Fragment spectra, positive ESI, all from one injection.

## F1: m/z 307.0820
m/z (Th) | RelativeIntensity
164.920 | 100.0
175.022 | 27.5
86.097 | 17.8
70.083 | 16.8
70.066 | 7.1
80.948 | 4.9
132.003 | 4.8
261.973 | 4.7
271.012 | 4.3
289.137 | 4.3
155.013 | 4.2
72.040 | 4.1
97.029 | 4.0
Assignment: Fragments with one fitting formula: 86.097 C5H12N+, 70.066 C4H8N+. No formula scored well. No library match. Eluted at 0.6 min.

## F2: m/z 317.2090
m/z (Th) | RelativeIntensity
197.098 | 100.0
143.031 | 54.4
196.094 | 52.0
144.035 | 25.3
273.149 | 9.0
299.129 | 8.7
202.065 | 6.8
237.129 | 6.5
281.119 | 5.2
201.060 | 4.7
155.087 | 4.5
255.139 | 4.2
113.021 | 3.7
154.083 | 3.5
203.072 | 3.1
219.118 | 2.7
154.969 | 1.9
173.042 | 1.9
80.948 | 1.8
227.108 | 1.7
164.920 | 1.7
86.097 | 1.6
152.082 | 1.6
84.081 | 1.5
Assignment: Tentative composition C15H29N2O5+. A better scan would help confirm this. Much of the strong signal is not assigned to this ion. Eluted at 0.6 min.

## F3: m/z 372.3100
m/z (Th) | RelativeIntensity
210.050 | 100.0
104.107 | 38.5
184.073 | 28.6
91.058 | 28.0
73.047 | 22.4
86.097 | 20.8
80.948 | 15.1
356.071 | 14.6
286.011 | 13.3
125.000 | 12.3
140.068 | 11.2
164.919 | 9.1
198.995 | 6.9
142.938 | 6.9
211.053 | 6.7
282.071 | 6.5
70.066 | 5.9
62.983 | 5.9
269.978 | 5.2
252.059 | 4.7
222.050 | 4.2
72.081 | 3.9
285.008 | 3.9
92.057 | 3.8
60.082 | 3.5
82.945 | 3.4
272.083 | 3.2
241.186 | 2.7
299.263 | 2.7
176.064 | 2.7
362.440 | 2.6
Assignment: The ion is C21H42NO4+. A better scan would help confirm this. Much of the strong signal is not assigned to this ion. Eluted at 0.6 min.

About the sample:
Organism or sample type: Papio
MS platform: Q Exactive
Preparation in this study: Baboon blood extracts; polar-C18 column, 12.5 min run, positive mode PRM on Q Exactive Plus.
Material: blood
Method: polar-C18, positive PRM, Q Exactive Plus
Dataset: Massive UTEP BB Pos PRM 04192019
MassIVE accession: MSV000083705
